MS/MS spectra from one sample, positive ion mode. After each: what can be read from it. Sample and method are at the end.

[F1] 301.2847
240.2318 100 C15H30NO+
241.2351 20
301.2843 12 precursor
Identity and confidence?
Likely lauramidopropyl dimethylamine oxide, CCCCCCCCCCCC(=O)NCCC[N+](C)(C)[O-] or a close isomer (C17H36N2O2, [M+H]+). Likely class: Fatty Acyls. Confidence 0.76. Retention time: 6.6 min.
Ranked candidates for C17H36N2O2 [M+H]+: lauramidopropyl dimethylamine oxide, CCCCCCCCCCCC(=O)NCCC[N+](C)(C)[O-] 76% | not listed 24%

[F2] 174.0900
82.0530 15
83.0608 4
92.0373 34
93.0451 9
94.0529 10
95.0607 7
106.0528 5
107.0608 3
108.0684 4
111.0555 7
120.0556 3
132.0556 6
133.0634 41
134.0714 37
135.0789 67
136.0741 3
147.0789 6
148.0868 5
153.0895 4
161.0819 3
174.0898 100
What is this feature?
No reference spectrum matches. No formula scored well. Small ions: 134.0714 C7H8N3+, 132.0556 C7H6N3+, 120.0556 C6H6N3+. Retention time: 6.6 min.

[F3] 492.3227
89.0601 16
133.0859 9
251.0461 43 C12H12O4P+
252.0499 5
307.1088 54 C16H20O4P+
308.1126 12
363.1292 6
363.1712 100 C20H28O4P+
364.1747 27
419.2342 43 C24H36O4P+
420.2364 15
475.2973 14 C28H44O4P+
476.3091 7
Best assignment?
[M+NH4]+ of C28H43O4P; best candidate, uncertain: bis(2,4-ditert-butylphenyl) hydrogen phosphate, CC(C)(C)c1ccc(OP(=O)(O)Oc2ccc(C(C)(C)C)cc2C(C)(C)C)c(C(C)(C)C)c1. Likely class: Organic phosphoric acids and derivatives. Confidence 0.62. Retention time: 6.6 min.
Ranked candidates for C28H43O4P [M+NH4]+: bis(2,4-ditert-butylphenyl) hydrogen phosphate, CC(C)(C)c1ccc(OP(=O)(O)Oc2ccc(C(C)(C)C)cc2C(C)(C)C)c(C(C)(C)C)c1 62% | bis(2,6-ditert-butylphenyl) hydrogen phosphate, CC(C)(C)c1cccc(C(C)(C)C)c1OP(=O)(O)Oc1c(C(C)(C)C)cccc1C(C)(C)C 4% | bis(3,5-ditert-butylphenyl) hydrogen phosphate, CC(C)(C)c1cc(OP(=O)(O)Oc2cc(C(C)(C)C)cc(C(C)(C)C)c2)cc(C(C)(C)C)c1 3% | not listed 31%

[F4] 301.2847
240.2317 100 C15H30NO+
241.2350 20
301.2842 14 precursor
Identity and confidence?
Likely lauramidopropyl dimethylamine oxide, CCCCCCCCCCCC(=O)NCCC[N+](C)(C)[O-] or a close isomer (C17H36N2O2, [M+H]+). Likely class: Fatty Acyls. Confidence 0.76. Retention time: 6.7 min.
Ranked candidates for C17H36N2O2 [M+H]+: lauramidopropyl dimethylamine oxide, CCCCCCCCCCCC(=O)NCCC[N+](C)(C)[O-] 76% | not listed 24%

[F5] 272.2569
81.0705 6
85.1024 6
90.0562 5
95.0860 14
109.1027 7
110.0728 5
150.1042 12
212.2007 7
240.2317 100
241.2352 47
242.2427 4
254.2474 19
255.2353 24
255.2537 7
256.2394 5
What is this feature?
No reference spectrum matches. No formula scored well. Mass differences fit H2O to 254.2474, CH4O to 240.2317. Retention time: 6.7 min.

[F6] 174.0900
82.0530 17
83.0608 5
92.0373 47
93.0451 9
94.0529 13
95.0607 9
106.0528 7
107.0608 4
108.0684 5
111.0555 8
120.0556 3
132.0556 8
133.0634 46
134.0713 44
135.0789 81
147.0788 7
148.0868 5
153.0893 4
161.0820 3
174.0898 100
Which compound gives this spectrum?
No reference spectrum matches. No formula scored well. Small ions: 134.0713 C7H8N3+, 132.0556 C7H6N3+. Retention time: 6.7 min.

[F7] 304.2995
91.0546 41 C7H7+
92.0590 3
212.2369 21 C14H30N+
213.2406 4
242.2415 2
287.2410 2
304.2993 100 precursor
Annotation?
Ion formula probably C21H38N+. This spectrum alone may not be enough to confirm it. Confidence 0.70. Retention time: 6.7 min.
Ranked candidates for C21H38N [M]+: Benzododecinium, CCCCCCCCCCCC[N+](C)(C)Cc1ccccc1 18% | not listed 82%

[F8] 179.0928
81.0452 6 C4H5N2+
83.0609 4 C4H7N2+
95.0607 24 C5H7N2+
96.0559 8 C4H6N3+
97.0764 11 C5H9N2+
109.0763 5 C6H9N2+
110.0715 17 C5H8N3+
111.0917 6 C6H11N2+
112.0872 13 C5H10N3+
116.9721 9
120.0558 6 C6H6N3+
121.0760 5 C7H9N2+
122.0714 9 C6H8N3+
136.0868 17 C7H10N3+
137.0820 100 C6H9N4+
137.1053 5
138.0676 5
138.0863 7
138.1022 19
139.0614 13 C5H7N4O+
139.0975 10
139.9878 4
161.0819 7 C8H9N4+
162.1021 8
163.0972 6
179.0926 21 precursor
Which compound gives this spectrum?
C8H11N4O+; most likely C8H10N4O as [M+H]+. No structure assigned. Confidence 0.83. Retention time: 6.7 min.

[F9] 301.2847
240.2318 100 C15H30NO+
241.2352 20
301.2843 12 precursor
What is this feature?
Likely lauramidopropyl dimethylamine oxide, CCCCCCCCCCCC(=O)NCCC[N+](C)(C)[O-] or a close isomer (C17H36N2O2, [M+H]+). Confidence 0.76. Retention time: 6.7 min.
Ranked candidates for C17H36N2O2 [M+H]+: lauramidopropyl dimethylamine oxide, CCCCCCCCCCCC(=O)NCCC[N+](C)(C)[O-] 76% | not listed 24%

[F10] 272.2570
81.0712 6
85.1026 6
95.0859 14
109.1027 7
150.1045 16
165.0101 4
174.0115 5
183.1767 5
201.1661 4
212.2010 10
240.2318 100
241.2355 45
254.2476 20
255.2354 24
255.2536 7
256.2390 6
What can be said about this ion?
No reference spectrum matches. No formula scored well. Mass differences fit H2O to 254.2476, CH4O to 240.2318. Retention time: 6.8 min.

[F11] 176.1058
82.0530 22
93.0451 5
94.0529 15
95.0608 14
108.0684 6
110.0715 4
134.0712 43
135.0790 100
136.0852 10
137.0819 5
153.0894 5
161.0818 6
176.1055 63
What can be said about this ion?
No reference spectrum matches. No formula scored well. Small ions: 161.0818 C8H9N4+, 137.0819 C6H9N4+, 134.0712 C7H8N3+. Retention time: 6.8 min.

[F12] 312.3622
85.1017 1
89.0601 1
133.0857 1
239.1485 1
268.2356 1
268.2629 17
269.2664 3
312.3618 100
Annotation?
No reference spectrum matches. No formula scored well. Small ions: 89.0601 C4H9O2+, 85.1017 C6H13+. Retention time: 6.8 min.

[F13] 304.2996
80.0507 3
91.0546 38 C7H7+
92.0589 3
212.2368 19 C14H30N+
213.2408 4
242.2422 2
287.2413 3
304.2992 100 precursor
Best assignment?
Ion formula probably C21H38N+. This spectrum alone may not be enough to confirm it. Confidence 0.66. Retention time: 6.8 min.
Ranked candidates for C21H38N [M]+: Benzododecinium, CCCCCCCCCCCC[N+](C)(C)Cc1ccccc1 18% | not listed 82%

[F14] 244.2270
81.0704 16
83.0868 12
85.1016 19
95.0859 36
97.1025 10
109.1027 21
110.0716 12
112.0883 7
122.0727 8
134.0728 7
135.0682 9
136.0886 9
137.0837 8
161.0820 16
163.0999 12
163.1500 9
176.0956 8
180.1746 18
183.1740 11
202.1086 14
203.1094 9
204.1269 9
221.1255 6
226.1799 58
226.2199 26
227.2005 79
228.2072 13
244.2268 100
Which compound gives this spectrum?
Likely N-lauroylethanolamine, CCCCCCCCCCCC(=O)NCCO or a close isomer (C14H29NO2, [M+H]+). Retention time: 6.8 min.

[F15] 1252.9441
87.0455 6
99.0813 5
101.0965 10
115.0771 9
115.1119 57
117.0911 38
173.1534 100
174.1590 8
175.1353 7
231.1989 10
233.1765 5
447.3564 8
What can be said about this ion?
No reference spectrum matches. No formula scored well. Small ions: 173.1534 C10H21O2+, 117.0911 C6H13O2+, 115.1119 C7H15O+, 101.0965 C6H13O+. Retention time: 6.8 min.

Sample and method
Source given for the study: environmental samples
Mass spectrometer: Q Exactive
Study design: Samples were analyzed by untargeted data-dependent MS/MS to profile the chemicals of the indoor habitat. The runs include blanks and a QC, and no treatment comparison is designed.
Extract: 50% ethanol swab
Material: surface swab
Setting: roommates apartment
Dataset: MS Human Habitat Group 4
Tags: Room, floor, furniture, environment
